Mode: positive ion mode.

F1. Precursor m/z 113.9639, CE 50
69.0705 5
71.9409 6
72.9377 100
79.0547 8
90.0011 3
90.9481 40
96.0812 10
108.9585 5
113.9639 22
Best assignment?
No formula scored well. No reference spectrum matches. The spectrum may be mixed. RT 10.8 min.

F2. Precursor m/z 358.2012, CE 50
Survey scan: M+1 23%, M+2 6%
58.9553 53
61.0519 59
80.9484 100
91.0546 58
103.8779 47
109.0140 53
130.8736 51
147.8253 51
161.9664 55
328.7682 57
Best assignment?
Tentative composition C21H28NO4+. A better scan would help confirm this. Some main peaks are unassigned, so the spectrum may be mixed. RT 11.0 min.

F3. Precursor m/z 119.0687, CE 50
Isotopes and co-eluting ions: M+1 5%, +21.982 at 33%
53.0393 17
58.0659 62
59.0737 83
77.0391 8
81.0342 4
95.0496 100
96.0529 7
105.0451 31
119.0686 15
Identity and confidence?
The ion is C8H8N+. What was isolated is the M+1 isotope of that ion. RT 11.0 min.

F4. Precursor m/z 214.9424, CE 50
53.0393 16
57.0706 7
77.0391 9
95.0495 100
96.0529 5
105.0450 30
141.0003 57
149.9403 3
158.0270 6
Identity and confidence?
No formula scored well. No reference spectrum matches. The spectrum may be mixed. RT 10.8 min.

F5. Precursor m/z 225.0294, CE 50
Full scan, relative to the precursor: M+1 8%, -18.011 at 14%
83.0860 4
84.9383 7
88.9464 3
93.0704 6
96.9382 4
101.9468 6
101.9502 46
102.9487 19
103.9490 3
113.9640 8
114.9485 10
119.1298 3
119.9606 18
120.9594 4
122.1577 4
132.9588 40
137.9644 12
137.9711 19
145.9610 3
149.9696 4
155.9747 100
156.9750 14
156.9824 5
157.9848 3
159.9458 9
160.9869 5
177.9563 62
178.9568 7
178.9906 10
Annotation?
Reads as inorganic or metal-containing ion. Confidence 0.80. RT 10.9 min.

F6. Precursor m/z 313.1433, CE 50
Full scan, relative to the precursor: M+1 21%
50.9630 3
69.9113 3
80.9484 5
82.9454 5
86.0668 4
91.0547 100 <C7H7+>
99.0320 4
142.1220 5
149.0232 16 <C8H5O3+>
204.8392 4
206.7847 4
219.8493 5
224.8463 5
303.9515 5
Identity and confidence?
[M+H]+ of C19H20O4; a weak lead is Benzyl butyl phthalate, CCCCOC(=O)c1ccccc1C(=O)OCc1ccccc1 or something close to it. Likely class: Benzene and substituted derivatives. Confidence 0.57. RT 10.9 min.
Structure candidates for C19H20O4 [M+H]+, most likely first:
Benzyl butyl phthalate, CCCCOC(=O)c1ccccc1C(=O)OCc1ccccc1: 0.42
not listed: 0.58

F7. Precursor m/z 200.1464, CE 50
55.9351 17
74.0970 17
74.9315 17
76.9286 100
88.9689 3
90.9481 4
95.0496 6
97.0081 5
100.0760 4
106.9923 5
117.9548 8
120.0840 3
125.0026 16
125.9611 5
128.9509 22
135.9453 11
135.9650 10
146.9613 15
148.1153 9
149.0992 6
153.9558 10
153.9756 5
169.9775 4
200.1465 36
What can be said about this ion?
No formula scored well. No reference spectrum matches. The spectrum may be mixed. RT 10.9 min.

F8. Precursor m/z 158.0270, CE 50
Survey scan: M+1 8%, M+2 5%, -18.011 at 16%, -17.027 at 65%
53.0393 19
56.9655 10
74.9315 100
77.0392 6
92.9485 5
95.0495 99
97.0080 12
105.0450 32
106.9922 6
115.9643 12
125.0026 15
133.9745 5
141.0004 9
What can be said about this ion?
The ion is C6H8NO2S+. Some main peaks are unassigned, so the spectrum may be mixed. RT 10.9 min.

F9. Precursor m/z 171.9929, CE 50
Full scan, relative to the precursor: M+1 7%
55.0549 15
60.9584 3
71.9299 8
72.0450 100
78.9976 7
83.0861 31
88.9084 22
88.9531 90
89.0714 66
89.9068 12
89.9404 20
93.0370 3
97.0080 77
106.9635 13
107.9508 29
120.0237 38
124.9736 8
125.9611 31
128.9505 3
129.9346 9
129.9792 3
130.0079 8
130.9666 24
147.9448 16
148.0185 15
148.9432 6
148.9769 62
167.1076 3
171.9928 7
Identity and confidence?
Probably not a sample metabolite as such: iron adduct ion, FeC4H8N2O2+. A better scan would help confirm this. Confidence 0.94. RT 10.9 min.

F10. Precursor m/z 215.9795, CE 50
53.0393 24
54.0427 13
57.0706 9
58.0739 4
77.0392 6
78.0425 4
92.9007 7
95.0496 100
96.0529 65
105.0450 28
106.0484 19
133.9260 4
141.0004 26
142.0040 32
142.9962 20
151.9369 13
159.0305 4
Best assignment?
No formula scored well. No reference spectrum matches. The spectrum may be mixed. RT 10.9 min.

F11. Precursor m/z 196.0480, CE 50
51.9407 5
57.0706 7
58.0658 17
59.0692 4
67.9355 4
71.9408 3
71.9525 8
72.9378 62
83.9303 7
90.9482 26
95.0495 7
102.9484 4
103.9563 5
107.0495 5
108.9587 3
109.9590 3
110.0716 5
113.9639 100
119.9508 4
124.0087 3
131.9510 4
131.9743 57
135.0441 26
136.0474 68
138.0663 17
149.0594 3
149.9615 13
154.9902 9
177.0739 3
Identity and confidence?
No formula scored well. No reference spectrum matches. The spectrum may be mixed. RT 11.0 min.

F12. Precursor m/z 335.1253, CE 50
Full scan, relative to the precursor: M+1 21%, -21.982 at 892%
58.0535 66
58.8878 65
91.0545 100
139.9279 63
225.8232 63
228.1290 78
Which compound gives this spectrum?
The ion is C19H20NaO4+. This ion alone may not settle the call. Some main peaks are unassigned, so the spectrum may be mixed. RT 11.0 min.

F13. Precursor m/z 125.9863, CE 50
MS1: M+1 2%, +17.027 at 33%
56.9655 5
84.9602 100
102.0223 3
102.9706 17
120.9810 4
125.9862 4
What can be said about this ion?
Probably not a sample metabolite as such: calcium adduct ion, CaC3H4NO2+. Confidence 0.65. RT 11.0 min.

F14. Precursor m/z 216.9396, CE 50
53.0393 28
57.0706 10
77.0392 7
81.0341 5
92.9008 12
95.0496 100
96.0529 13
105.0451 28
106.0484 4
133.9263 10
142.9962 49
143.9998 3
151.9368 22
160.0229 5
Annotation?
No formula scored well. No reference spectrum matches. RT 10.8 min.

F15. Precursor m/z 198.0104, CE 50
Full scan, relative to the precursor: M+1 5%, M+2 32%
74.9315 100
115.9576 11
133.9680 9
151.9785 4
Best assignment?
Reads as inorganic or metal-containing ion. Confidence 0.80. RT 11.2 min.

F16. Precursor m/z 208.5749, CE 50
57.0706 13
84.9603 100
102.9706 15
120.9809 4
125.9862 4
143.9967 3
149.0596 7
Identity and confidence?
Reads as inorganic or metal-containing ion. Confidence 0.80. The spectrum may be mixed. RT 10.9 min.

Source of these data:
Mass spectrometer: Thermo Q Exactive HF hybrid Orbitrap
Study design: Particulate metabolites were measured in surface seawater near the Hawaiian coast during a volcanic eruption. Stations differ in impact from lava-driven upwelling, with one station inside a phytoplankton bloom and another oligotrophic. The study asks how community metabolism differs between them.
Run type: pooled QC
Run details: material: Phytoplankton
Dataset: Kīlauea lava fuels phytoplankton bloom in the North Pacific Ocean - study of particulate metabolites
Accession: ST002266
